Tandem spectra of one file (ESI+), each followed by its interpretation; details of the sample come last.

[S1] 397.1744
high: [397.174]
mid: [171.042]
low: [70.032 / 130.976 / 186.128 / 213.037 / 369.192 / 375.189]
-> Tentative composition C20H26N2NaO5+. This scan alone may not settle the call. It comes off at 4.6 min.

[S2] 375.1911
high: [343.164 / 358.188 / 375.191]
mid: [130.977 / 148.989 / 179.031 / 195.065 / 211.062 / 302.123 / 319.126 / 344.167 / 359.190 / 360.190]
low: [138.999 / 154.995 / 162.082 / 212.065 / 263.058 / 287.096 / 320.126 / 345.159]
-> Tentative composition C20H27N2O5+. This ion alone may not settle the call. It comes off at 4.7 min.

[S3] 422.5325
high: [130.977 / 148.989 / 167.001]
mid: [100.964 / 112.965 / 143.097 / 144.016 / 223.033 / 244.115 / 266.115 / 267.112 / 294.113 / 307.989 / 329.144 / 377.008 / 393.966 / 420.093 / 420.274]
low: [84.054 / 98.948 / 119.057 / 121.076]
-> Likely inorganic or metal-containing ion. It comes off at 4.4 min.

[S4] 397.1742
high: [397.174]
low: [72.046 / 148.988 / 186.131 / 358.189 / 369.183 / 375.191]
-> Tentative composition C20H26N2NaO5+. This scan alone may not settle the call. It comes off at 4.6 min.

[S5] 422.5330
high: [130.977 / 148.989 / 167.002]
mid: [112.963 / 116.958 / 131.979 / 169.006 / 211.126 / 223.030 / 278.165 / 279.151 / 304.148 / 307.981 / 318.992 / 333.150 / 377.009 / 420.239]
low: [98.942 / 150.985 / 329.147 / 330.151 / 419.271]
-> Likely inorganic or metal-containing ion. It comes off at 4.4 min.

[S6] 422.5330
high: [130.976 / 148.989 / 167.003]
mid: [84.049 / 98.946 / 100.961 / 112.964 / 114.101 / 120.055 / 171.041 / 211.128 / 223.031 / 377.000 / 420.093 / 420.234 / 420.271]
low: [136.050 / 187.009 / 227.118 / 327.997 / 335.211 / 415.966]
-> Likely inorganic or metal-containing ion. It comes off at 4.4 min.

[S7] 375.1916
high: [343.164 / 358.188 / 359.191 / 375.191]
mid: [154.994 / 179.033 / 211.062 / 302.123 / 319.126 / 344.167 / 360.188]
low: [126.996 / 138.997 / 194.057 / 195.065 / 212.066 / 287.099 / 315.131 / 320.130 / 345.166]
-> Tentative composition C20H27N2O5+. This ion alone may not settle the call. It comes off at 4.6 min.

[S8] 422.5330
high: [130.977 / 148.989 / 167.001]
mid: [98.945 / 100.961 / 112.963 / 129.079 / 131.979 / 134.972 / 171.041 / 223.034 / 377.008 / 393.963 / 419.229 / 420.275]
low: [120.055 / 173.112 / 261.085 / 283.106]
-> Likely inorganic or metal-containing ion. It comes off at 4.3 min.

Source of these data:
Species: Micrococcus sp.
Mass spectrometer: impact HD
Setting: human skin isolate
Medium: TSB
Material: culture extract of skin isolate
Extract: SPE HLB, 100% MeOH elution
Dataset: Human Skin Microbiome Isolates
Tags: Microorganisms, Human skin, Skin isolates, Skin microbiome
